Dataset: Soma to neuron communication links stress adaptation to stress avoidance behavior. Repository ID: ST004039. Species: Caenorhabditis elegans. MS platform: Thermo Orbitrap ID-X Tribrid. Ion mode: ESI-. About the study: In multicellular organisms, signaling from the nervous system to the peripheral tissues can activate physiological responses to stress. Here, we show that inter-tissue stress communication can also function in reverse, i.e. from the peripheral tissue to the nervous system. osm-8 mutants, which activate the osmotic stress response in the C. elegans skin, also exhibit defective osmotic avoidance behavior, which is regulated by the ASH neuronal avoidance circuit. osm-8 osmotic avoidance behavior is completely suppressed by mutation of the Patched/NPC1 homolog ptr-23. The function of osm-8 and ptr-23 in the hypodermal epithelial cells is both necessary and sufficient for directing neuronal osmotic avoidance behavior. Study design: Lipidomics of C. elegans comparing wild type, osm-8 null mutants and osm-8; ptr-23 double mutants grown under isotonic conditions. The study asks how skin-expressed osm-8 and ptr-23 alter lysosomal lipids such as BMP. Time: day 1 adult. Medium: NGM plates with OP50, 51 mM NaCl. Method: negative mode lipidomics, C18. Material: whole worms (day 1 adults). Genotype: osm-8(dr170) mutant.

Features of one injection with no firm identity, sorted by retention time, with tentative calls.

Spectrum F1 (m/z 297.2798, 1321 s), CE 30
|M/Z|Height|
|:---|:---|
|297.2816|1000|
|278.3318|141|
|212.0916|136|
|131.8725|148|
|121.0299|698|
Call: Tentative composition C19H37O2-. The spectrum may be mixed.

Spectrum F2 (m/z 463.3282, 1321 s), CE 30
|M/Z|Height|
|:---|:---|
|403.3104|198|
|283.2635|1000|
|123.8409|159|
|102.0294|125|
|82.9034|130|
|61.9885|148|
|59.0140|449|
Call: Tentative composition C24H47O8-. Another ion of the same compound would help confirm this. The spectrum may be mixed.
Annotated peaks: 59.0140 = C2H3O2-; 283.2635 = C18H35O2-

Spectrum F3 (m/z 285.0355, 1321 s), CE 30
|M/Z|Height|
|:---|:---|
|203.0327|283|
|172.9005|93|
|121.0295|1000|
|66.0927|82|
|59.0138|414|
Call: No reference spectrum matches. Formula: undetermined. The spectrum may be mixed.

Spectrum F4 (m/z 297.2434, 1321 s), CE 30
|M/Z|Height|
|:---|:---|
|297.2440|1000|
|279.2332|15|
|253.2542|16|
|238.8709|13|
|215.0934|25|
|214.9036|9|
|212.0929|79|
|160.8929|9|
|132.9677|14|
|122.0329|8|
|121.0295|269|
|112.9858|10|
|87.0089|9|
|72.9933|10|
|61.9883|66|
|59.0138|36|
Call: The ion is C18H33O3-. The spectrum may be mixed.

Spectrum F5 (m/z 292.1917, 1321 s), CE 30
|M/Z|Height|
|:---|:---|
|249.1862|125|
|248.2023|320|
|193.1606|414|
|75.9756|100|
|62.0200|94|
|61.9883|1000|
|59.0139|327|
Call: Tentative composition C17H26NO3-. Another ion of the same compound would help confirm this. The spectrum may be mixed.
Annotated peaks: 59.0139 = C2H3O2-; 193.1606 = C13H21O- loss of C4H5NO2; 248.2023 = C16H26NO- loss of CO2; 249.1862 = C16H25O2- loss of HNCO

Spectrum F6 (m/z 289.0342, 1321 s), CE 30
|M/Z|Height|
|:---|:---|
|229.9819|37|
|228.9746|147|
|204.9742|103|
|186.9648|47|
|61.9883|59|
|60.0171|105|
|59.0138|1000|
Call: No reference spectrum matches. Tentative formulas, best first: C9H10ClN4O5- 0.09. The spectrum may be mixed.

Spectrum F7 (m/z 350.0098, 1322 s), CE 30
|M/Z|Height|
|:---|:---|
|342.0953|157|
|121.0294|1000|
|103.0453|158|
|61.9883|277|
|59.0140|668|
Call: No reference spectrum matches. Tentative formulas, best first: C13H10N3O5P2- 0.24; C16H7F3NO3S- 0.15.

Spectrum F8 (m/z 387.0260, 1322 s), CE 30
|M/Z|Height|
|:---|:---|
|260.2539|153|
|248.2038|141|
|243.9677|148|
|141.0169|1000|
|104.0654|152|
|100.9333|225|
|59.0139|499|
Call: Reads as salt cluster ion (C10H15O10Na4-). The spectrum may be mixed.

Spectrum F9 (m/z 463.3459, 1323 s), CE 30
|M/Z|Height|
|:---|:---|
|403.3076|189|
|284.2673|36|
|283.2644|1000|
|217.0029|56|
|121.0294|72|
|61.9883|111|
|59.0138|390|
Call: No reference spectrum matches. Tentative formulas, best first: C25H51O5S- 0.38. The spectrum may be mixed.

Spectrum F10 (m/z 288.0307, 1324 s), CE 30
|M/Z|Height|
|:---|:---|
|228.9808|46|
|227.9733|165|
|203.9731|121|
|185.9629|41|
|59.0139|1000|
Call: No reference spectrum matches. Tentative formulas, best first: C7H15NO7PS- 0.12. The spectrum may be mixed.

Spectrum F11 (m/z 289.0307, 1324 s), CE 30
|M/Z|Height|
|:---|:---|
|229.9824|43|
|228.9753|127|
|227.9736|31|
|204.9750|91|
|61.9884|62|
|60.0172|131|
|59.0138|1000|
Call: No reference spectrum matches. Formula: undetermined. The spectrum may be mixed.

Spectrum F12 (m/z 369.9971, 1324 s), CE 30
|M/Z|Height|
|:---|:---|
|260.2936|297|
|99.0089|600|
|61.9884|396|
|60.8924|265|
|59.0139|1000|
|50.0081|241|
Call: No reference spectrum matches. Tentative formulas, best first: C13H9NO10P- 0.16. The spectrum may be mixed.

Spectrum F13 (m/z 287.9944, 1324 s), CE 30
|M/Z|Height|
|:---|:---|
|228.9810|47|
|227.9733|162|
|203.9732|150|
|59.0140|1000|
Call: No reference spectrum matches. Tentative formulas, best first: C8H8N3O5P2- 0.57; C6H11NO8PS- 0.22. If right, neutral C8H9N3O5P2, [M-H]-. Assuming C8H8N3O5P2-: main product ions: 227.9733 C6H4N3O3P2-, 203.9732 C4H4N3O3P2-, 59.0140 C2H3O2-. Losses from the precursor: C2H4O2 to 227.9733.

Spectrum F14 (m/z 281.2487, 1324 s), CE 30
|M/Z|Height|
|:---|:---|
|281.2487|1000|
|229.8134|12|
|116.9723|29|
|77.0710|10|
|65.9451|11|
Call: Tentative composition C18H33O2-. This scan alone may not settle the call.

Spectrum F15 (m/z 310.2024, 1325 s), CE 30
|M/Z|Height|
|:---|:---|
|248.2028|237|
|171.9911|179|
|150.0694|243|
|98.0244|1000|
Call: Likely formula C17H29NO4 ([M-H]-, ion C17H28NO4-). This scan alone may not settle the call.
Annotated peaks: 98.0244 = C4H4NO2-; 150.0694 = C9H10O2-•; 248.2028 = C16H26NO- loss of CH2O3

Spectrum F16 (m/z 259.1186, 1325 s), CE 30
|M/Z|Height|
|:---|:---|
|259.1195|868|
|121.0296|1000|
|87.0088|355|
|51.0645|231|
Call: Tentative composition C12H19O6-.
Annotated peaks: 87.0088 = C3H3O3-; 121.0296 = C7H5O2-; 259.1195 = C12H19O6- (precursor)

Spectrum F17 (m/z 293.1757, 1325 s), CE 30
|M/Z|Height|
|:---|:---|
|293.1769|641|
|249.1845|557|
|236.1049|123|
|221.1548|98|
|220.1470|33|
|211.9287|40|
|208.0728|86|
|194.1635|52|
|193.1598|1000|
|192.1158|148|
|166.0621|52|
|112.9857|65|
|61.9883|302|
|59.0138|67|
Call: The ion is C17H25O4-. This scan alone may not settle the call.
Annotated peaks: 59.0138 = C2H3O2-; 192.1158 = C12H16O2-•; 193.1598 = C13H21O-; 221.1548 = C14H21O2- loss of C3H4O2; 236.1049 = C13H16O4-•; 293.1769 = C17H25O4- (precursor)

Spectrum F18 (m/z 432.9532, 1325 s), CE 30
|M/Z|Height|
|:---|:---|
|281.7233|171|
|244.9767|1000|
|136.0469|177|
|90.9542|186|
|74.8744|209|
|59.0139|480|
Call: Likely inorganic or metal-containing ion.

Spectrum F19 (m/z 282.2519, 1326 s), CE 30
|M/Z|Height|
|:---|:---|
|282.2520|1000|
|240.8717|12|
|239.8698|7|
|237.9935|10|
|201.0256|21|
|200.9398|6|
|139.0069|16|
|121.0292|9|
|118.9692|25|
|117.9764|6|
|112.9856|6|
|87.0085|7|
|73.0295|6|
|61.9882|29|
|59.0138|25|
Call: Tentative composition C18H33O2-. What was isolated is the M+1 isotope of that ion.

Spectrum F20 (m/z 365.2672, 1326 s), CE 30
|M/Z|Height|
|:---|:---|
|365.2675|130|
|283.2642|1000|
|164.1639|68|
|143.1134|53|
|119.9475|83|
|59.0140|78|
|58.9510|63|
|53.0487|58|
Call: Tentative composition C20H38NaO4-. Another ion of the same compound would help confirm this.
Annotated peaks: 59.0140 = C2H3O2-; 283.2642 = C18H35O2- loss of C2H3NaO2; 365.2675 = C20H38NaO4- (precursor)

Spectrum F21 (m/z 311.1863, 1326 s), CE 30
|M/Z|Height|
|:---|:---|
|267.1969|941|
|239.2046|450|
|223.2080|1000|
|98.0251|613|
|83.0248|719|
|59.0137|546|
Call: The ion is C17H27O5-. This scan alone may not settle the call. The spectrum may be mixed.

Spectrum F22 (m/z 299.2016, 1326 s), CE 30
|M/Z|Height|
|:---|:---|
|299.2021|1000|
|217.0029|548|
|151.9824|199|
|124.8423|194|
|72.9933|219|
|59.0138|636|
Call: Tentative composition C20H27O2-. This scan alone may not settle the call. The spectrum may be mixed.
